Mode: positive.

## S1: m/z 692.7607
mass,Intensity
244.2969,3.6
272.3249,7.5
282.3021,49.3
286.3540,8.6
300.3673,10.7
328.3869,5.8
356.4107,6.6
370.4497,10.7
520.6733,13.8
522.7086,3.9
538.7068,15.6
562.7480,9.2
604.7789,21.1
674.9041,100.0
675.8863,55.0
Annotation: Reads as inorganic or metal-containing ion. A better scan would help confirm this. Observed at 74.4 min.

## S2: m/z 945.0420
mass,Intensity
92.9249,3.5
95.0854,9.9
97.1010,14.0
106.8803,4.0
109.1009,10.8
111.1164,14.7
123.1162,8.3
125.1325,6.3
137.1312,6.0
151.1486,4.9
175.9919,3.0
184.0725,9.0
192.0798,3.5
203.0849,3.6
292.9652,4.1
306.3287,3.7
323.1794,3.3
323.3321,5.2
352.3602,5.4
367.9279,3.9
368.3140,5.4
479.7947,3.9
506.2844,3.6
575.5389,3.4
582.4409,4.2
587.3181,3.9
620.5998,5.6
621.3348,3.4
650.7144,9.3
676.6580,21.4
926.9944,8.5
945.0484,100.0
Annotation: Low-mass fragments fit 151.1486 C11H19+, 125.1325 C9H17+, 123.1162 C9H15+, 111.1164 C8H15+, 109.1009 C8H13+, 97.1010 C7H13+, 95.0854 C7H11+. Observed at 74.5 min.

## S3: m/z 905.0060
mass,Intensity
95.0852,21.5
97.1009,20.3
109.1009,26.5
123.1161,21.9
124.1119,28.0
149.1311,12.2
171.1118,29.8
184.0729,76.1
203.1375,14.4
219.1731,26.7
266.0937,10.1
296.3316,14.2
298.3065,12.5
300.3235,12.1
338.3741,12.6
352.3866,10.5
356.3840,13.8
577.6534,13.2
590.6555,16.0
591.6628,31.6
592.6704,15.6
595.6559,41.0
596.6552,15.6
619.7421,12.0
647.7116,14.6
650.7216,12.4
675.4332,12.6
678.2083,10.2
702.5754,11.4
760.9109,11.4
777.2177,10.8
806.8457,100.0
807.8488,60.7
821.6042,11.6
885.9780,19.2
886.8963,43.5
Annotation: Low-mass fragments fit 124.1119 C8H14N+, 123.1161 C9H15+, 109.1009 C8H13+, 97.1009 C7H13+, 95.0852 C7H11+. Observed at 74.1 min.

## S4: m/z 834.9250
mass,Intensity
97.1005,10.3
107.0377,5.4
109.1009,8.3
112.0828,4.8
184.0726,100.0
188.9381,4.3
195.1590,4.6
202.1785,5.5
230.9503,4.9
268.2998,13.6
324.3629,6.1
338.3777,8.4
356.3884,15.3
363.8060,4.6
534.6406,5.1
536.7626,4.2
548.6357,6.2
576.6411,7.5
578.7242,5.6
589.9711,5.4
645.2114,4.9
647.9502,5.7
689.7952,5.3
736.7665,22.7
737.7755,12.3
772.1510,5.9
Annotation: Low-mass fragments fit 109.1009 C8H13+, 97.1005 C7H13+. Observed at 74.0 min.

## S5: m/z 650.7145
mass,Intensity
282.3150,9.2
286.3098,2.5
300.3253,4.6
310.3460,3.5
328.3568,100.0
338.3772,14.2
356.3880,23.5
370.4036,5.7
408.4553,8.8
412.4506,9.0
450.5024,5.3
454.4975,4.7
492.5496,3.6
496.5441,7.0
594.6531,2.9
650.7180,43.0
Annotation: Tentative composition C44H92NO+. Observed at 74.1 min.
Peaks: m/z 282.3150 C19H40N+; m/z 300.3253 C19H42NO+; m/z 328.3568 C21H46NO+; m/z 338.3772 C23H48N+; m/z 356.3880 C23H50NO+; m/z 370.4036 C24H52NO+; m/z 408.4553 C28H58N+; m/z 412.4506 C27H58NO+; m/z 450.5024 C31H64N+; m/z 454.4975 C30H64NO+ loss of C14H28; m/z 496.5441 C33H70NO+ loss of C11H22; m/z 650.7180 precursor

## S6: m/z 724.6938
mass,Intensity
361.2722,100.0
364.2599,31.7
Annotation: Tentative composition C49H90NO2+. A better scan would help confirm this. Observed at 74.2 min.

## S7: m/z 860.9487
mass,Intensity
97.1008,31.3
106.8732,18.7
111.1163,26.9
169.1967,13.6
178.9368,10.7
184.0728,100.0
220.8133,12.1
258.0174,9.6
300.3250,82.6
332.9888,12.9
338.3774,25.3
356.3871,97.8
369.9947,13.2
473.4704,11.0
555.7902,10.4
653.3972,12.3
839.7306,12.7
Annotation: Low-mass fragments fit 111.1163 C8H15+, 97.1008 C7H13+. Observed at 74.5 min.

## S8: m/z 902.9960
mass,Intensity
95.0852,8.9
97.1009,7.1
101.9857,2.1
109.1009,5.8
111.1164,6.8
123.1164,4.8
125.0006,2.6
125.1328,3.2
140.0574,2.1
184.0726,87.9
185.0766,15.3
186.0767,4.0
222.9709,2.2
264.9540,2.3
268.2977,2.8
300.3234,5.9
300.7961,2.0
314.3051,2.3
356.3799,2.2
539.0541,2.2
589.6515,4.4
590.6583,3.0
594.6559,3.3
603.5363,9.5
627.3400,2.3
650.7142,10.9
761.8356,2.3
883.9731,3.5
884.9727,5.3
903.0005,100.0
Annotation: Low-mass fragments fit 123.1164 C9H15+, 111.1164 C8H15+, 109.1009 C8H13+, 97.1009 C7H13+, 95.0852 C7H11+. Observed at 74.0 min.

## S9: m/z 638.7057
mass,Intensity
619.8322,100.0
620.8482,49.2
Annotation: Reads as inorganic or metal-containing ion. A better scan would help confirm this. Observed at 74.2 min.

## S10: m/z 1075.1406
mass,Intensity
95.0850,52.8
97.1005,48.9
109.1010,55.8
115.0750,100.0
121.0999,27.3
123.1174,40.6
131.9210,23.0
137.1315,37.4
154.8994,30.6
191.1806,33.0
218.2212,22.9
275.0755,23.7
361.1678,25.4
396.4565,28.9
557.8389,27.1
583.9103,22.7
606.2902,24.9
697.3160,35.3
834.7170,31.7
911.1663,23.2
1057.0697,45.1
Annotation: Low-mass fragments fit 137.1315 C10H17+, 109.1010 C8H13+, 97.1005 C7H13+, 95.0850 C7H11+. Observed at 74.7 min.

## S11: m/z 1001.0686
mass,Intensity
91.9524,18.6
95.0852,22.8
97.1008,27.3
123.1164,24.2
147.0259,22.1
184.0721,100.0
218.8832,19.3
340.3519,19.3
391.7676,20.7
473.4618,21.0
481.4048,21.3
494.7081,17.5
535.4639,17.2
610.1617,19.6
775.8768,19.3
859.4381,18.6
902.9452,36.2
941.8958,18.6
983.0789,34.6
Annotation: Low-mass fragments fit 123.1164 C9H15+, 97.1008 C7H13+, 95.0852 C7H11+. Observed at 74.3 min.

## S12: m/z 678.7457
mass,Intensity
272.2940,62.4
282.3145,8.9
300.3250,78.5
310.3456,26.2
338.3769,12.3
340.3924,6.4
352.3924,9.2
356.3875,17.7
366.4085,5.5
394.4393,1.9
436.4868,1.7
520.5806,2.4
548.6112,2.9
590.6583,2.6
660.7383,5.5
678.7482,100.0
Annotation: Candidate ion formulas, none certain: C46H96NO+, score 0.59. If C46H96NO+: assigned ions: 660.7383 C46H94N+, 366.4085 C25H52N+, 356.3875 C23H50NO+, 352.3924 C24H50N+, 340.3924 C23H50N+, 338.3769 C23H48N+, 310.3456 C21H44N+, 300.3250 C19H42NO+, 282.3145 C19H40N+, 272.2940 C17H38NO+. Observed at 74.3 min.

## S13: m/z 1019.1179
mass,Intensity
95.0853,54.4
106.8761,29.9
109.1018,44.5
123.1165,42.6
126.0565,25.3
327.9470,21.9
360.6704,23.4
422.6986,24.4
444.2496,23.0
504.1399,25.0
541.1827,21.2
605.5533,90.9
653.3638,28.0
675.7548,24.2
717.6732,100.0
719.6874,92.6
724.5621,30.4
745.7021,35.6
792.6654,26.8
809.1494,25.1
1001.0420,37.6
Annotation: Low-mass fragments fit 123.1165 C9H15+, 109.1018 C8H13+, 95.0853 C7H11+. Observed at 74.3 min.

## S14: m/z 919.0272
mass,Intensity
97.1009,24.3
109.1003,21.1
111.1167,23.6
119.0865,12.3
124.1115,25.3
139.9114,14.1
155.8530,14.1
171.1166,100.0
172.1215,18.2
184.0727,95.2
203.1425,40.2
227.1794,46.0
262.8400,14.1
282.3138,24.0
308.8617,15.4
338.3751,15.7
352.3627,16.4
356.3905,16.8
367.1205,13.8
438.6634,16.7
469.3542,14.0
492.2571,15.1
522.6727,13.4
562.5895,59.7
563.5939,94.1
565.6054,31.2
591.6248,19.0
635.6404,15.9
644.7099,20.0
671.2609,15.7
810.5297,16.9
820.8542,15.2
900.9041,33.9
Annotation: Low-mass fragments fit 171.1166 C13H15+, 124.1115 C8H14N+, 111.1167 C8H15+, 109.1003 C8H13+, 97.1009 C7H13+. Observed at 74.5 min.

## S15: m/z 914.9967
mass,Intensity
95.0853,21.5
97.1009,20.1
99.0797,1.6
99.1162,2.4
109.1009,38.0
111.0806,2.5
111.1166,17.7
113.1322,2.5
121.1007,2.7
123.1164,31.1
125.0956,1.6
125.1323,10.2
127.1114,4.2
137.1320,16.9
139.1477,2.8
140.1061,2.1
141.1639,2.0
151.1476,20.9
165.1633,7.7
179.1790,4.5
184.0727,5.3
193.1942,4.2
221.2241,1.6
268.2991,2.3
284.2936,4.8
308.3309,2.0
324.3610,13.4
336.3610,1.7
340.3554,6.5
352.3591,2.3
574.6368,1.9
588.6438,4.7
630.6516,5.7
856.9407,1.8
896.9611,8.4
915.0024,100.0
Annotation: Low-mass fragments fit 165.1633 C12H21+, 151.1476 C11H19+, 141.1639 C10H21+, 139.1477 C10H19+, 137.1320 C10H17+, 125.1323 C9H17+, 123.1164 C9H15+, 121.1007 C9H13+, 113.1322 C8H17+, 111.1166 C8H15+, 111.0806 C7H11O+, 109.1009 C8H13+, 99.1162 C7H15+, 97.1009 C7H13+, 95.0853 C7H11+. Observed at 74.2 min.

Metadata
Organism: Homo sapiens
Mass spectrometer: LTQ Orbitrap Velos
Study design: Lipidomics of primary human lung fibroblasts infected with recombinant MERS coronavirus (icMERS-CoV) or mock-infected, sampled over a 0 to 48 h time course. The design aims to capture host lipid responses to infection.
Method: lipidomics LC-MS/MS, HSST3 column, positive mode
Material: primary lung fibroblasts
Time: 24 h
Treatment: mock infection (control)
Dataset: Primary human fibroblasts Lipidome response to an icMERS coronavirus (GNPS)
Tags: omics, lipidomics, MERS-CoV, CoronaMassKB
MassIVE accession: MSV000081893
